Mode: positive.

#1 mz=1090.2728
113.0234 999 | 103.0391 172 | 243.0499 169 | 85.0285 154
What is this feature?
Small ions: 113.0234 C5H5O3+, 103.0391 C4H7O3+, 85.0285 C4H5O2+. It comes off at 9.2 min.

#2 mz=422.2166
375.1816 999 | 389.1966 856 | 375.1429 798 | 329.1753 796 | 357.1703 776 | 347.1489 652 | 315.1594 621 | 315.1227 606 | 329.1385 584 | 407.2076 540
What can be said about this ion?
Reads as calcium adduct ion (CaC16H36N3O7+). It comes off at 8.6 min.

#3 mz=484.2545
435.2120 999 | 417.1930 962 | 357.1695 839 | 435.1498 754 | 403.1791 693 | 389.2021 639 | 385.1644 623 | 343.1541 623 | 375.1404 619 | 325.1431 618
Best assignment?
Composition C24H38NO9+; not identified further. A better scan would help confirm this. It comes off at 8.9 min.

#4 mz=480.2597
431.2146 999 | 413.1991 885 | 385.2050 740 | 445.2225 724 (C25H33O7+) | 109.0649 721 (C7H9O+) | 107.0856 715 (C8H11+) | 353.1753 680 (C22H25O4+) | 119.0857 662 (C9H11+) | 95.0492 657 (C6H7O+) | 105.0701 638 (C8H9+)
Best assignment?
Likely formula C25H34O8 ([M+NH4]+, ion C25H38NO8+). It comes off at 9.3 min.

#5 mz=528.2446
461.1804 999 (C24H29O9+) | 479.1979 893 | 401.1596 873 (C22H25O7+) | 95.0492 726 (C6H7O+) | 429.1512 689 | 341.1387 685 | 433.1876 638 | 181.0861 632 (C10H13O3+) | 493.2066 623 (C25H33O10+) | 119.0857 599 (C9H11+)
Which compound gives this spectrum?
Tentative composition C25H38NO11+. It comes off at 7.8 min.

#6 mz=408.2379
359.1859 999 (C21H27O5+) | 313.1800 724 (C20H25O3+) | 391.2125 691 (C22H31O6+) | 331.1908 627 (C20H27O4+) | 373.2012 625 (C22H29O5+) | 341.1752 560 (C21H25O4+) | 299.1643 534 (C19H23O3+) | 281.1537 454 (C19H21O2+) | 331.1537 440 (C19H23O5+) | 359.1475 438
Identity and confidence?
Tentatively COc1c(C(C)C)c(O)c(O)c2c1C(OC)C1OC(=O)C23CCCC(C)(C)C13 or a related isomer (C22H30O6, [M+NH4]+). It comes off at 9.6 min.

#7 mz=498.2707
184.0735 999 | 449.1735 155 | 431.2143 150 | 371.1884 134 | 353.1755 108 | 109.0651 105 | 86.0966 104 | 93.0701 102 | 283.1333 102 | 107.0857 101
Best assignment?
Small ions: 109.0651 C7H9O+, 107.0857 C8H11+, 93.0701 C7H9+, 86.0966 C5H12N+. It comes off at 9.1 min.

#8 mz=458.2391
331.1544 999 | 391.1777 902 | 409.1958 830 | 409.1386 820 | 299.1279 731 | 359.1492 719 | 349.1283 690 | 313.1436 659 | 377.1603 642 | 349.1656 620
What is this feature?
Reads as calcium adduct ion (CaC17H39N4O6Na+). It comes off at 8.4 min.

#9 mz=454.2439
104.1071 999 | 184.0735 115 (C9H12O4+•) | 405.1913 109 (C22H29O7+) | 86.0966 99 | 239.1477 85 | 327.1591 75 (C20H23O4+) | 345.1698 74 (C20H25O5+) | 373.1646 67 (C21H25O6+) | 121.1013 58 (C9H13+) | 107.0856 57 (C8H11+)
Identity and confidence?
Tentative composition C23H36NO8+. It comes off at 9.6 min.

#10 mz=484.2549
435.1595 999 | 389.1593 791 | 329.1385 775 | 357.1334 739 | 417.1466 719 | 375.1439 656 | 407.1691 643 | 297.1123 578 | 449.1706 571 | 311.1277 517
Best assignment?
Tentative composition C24H38NO9+. A better scan would help confirm this. Some main peaks are unassigned, so the spectrum may be mixed. It comes off at 7.8 min.

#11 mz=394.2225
377.2635 999 | 345.1700 565 (C20H25O5+) | 243.1383 290 (C16H19O2+) | 299.1646 279 (C19H23O3+) | 377.1964 275 (C21H29O6+) | 359.1857 268 (C21H27O5+) | 317.1755 240 (C19H25O4+) | 127.0392 234 (C6H7O3+) | 327.1594 225 (C20H23O4+) | 285.1489 201 (C18H21O3+)
Which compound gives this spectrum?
Likely formula C21H28O6 ([M+NH4]+, ion C21H32NO6+). It comes off at 9.3 min.

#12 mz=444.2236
395.1698 999 (C20H27O8+) | 335.1494 880 (C18H23O6+) | 317.1387 876 (C18H21O5+) | 363.1435 834 (C19H23O7+) | 377.1588 720 (C20H25O7+) | 303.1229 698 | 349.1648 583 (C19H25O6+) | 257.1176 564 | 243.1018 554 (C15H15O3+) | 285.1123 552
Best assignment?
Tentative composition C21H34NO9+. This ion alone may not settle the call. It comes off at 8.8 min.

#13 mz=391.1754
149.0236 999 (C8H5O3+) | 359.1494 448 (C20H23O6+) | 391.1721 138 (precursor) | 299.1274 114 (C18H19O4+) | 327.1236 111 (C19H19O5+) | 225.0916 84 (C15H13O2+) | 267.1012 81 | 167.0341 79 (C8H7O4+) | 239.1074 69 (C16H15O2+) | 197.0965 60 (C14H13O+)
Identity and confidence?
Likely formula C21H26O7 ([M+H]+, ion C21H27O7+). It comes off at 8.5 min.

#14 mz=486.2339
314.2776 999 | 437.1848 636 | 391.1767 464 (C21H27O7+) | 419.1669 453 | 359.1488 450 (C20H23O6+) | 377.1598 362 (C20H25O7+) | 331.1546 350 | 299.1276 349 | 327.1229 347 | 387.1413 345
Which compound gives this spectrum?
Likely formula C23H32O10 ([M+NH4]+, ion C23H36NO10+). It comes off at 8.3 min.

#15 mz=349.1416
189.0911 999 (C12H13O2+) | 249.1124 895 (C14H17O4+) | 129.0700 554 (C10H9+) | 203.1067 502 (C13H15O2+) | 263.1280 424 (C15H19O4+) | 217.0862 385 | 221.1172 216 (C13H17O3+) | 147.0805 214 (C10H11O+) | 143.0857 211 (C11H11+) | 231.1018 187 (C14H15O3+)
Annotation?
Likely formula C17H26O5 ([M+K]+, ion C17H26KO5+). This ion alone may not settle the call. It comes off at 9.4 min.

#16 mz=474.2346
425.1859 999 | 393.1555 713 (C20H25O8+) | 347.1493 699 (C19H23O6+) | 365.1620 689 | 407.1708 682 (C21H27O8+) | 375.1431 632 (C20H23O7+) | 287.1278 621 | 273.1122 614 | 315.1229 612 | 333.1332 571
Best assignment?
Tentative composition C22H36NO10+. It comes off at 8.4 min.

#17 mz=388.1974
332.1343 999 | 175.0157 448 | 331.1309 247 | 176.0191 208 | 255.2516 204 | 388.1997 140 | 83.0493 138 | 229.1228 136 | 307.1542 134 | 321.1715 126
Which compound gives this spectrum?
Mass differences fit C4H8 to 332.1343. Small ions: 83.0493 C5H7O+. It comes off at 9.4 min.

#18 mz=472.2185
423.1633 999 | 345.1331 777 (C19H21O6+) | 363.1437 677 (C19H23O7+) | 285.1123 616 | 377.1593 612 (C20H25O7+) | 317.1388 564 | 391.1380 556 (C20H23O8+) | 303.1227 536 | 331.1176 533 | 405.1532 533
Annotation?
Likely formula C22H30O10 ([M+NH4]+, ion C22H34NO10+). It comes off at 8.1 min.

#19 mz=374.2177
307.1544 999 (C17H23O5+) | 233.1175 786 | 325.1664 766 | 275.1281 761 (C16H19O4+) | 293.1382 731 (C16H21O5+) | 215.1071 688 | 247.1332 578 (C15H19O3+) | 201.0912 529 (C13H13O2+) | 265.1438 509 (C15H21O4+) | 261.1123 403 (C15H17O4+)
What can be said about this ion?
Tentative composition C18H32NO7+. It comes off at 9.0 min.

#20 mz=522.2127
135.0806 999 (C9H11O+) | 393.1333 283 (C23H21O6+) | 95.0856 282 (C7H11+) | 119.0856 261 (C9H11+) | 107.0856 257 (C8H11+) | 133.1015 256 (C10H13+) | 109.0650 251 (C7H9O+) | 95.0492 219 (C6H7O+) | 93.0701 216 (C7H9+) | 473.2191 215
Annotation?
Tentative composition C29H32NO8+. It comes off at 9.6 min.

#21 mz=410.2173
319.1542 999 (C18H23O5+) | 361.1644 897 (C20H25O6+) | 301.1437 846 (C18H21O4+) | 285.1493 674 (C18H21O3+) | 249.1122 665 (C14H17O4+) | 209.0967 650 (C15H13O+) | 329.1385 615 (C19H21O5+) | 269.1175 596 | 241.1228 595 | 189.0913 586 (C12H13O2+)
What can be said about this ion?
Tentative composition C21H32NO7+. It comes off at 9.5 min.

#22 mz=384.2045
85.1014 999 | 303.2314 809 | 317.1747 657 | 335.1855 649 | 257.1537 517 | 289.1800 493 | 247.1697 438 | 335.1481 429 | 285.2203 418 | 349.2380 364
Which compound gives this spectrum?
Tentative composition C16H34NO7S+. A better scan would help confirm this. Some main peaks are unassigned, so the spectrum may be mixed. It comes off at 9.6 min.

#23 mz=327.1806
203.1067 999 | 263.1279 838 (C15H19O4+) | 189.0912 816 | 221.1171 747 (C13H17O3+) | 231.1017 689 (C14H15O3+) | 217.1224 493 (C14H17O2+) | 161.0962 393 (C11H13O+) | 185.0963 378 | 235.1326 346 (C14H19O3+) | 107.0856 275 (C8H11+)
Best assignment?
Likely formula C17H26O6 ([M+H]+, ion C17H27O6+). It comes off at 9.5 min.

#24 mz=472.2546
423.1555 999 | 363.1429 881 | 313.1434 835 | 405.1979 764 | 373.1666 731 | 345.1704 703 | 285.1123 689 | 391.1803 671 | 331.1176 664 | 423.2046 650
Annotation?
Tentative composition C23H38NO9+. It comes off at 8.9 min.

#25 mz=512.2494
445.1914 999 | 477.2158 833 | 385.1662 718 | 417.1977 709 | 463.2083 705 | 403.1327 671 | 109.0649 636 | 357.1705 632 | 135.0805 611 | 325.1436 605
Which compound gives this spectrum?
Tentative composition C25H38NO10+. It comes off at 7.8 min.

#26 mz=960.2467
113.0234 999 (C5H5O3+) | 103.0391 225 (C4H7O3+) | 243.0501 182 (C10H11O7+) | 85.0286 142 (C4H5O2+)
Which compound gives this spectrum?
Tentative composition C36H50NO29+. It comes off at 8.9 min.
Possible structures for C36H46O29 [M+NH4]+ (probability): 0.30 COC(=O)CC(OC(=O)CC(OC(=O)CC(O)C(=O)OC(CC(=O)OC(CC(=O)OC)C(=O)OC)C(=O)OC(CC(=O)OC)C(=O)OC)C(=O)OC(CC(=O)OC)C(=O)OC)C(=O)OC; 0.70 none of these

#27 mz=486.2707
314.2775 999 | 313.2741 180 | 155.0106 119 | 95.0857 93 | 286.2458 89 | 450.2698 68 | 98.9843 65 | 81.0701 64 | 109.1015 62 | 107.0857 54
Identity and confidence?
Small ions: 109.1015 C8H13+, 107.0857 C8H11+, 95.0857 C7H11+, 81.0701 C6H9+. It comes off at 9.5 min.

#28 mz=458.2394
409.1910 999 | 331.1543 932 (C19H23O5+) | 349.1648 790 (C19H25O6+) | 391.1753 772 (C21H27O7+) | 377.1599 746 (C20H25O7+) | 299.1282 738 | 359.1489 702 (C20H23O6+) | 317.1389 662 | 271.1330 658 | 107.0856 629 (C8H11+)
Annotation?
Likely formula C22H32O9 ([M+NH4]+, ion C22H36NO9+). It comes off at 9.1 min.

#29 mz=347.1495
287.1282 999 (C17H19O4+) | 273.1126 377 (C16H17O4+) | 213.0914 324 (C14H13O2+) | 347.1488 286 (precursor) | 315.1232 264 (C18H19O5+) | 227.1071 249 (C15H15O2+) | 255.1020 249 (C16H15O3+) | 115.0391 214 (C5H7O3+) | 185.0962 184 (C13H13O+) | 241.0858 171 (C15H13O3+)
Annotation?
Tentative composition C19H23O6+. It comes off at 8.7 min.

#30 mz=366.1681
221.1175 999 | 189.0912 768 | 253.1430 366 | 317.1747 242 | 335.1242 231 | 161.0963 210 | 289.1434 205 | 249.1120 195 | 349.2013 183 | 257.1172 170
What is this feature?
Reads as calcium adduct ion (CaC16H31O5Na+). It comes off at 9.6 min.

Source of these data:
Source given for the study: Ocean Environmental Samples
Instrument: Q Exactive
Study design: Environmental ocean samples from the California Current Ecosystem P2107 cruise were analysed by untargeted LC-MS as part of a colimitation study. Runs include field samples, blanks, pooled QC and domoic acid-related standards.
Method: Q Exactive
Project: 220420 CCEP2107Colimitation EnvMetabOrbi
Tags: Ocean
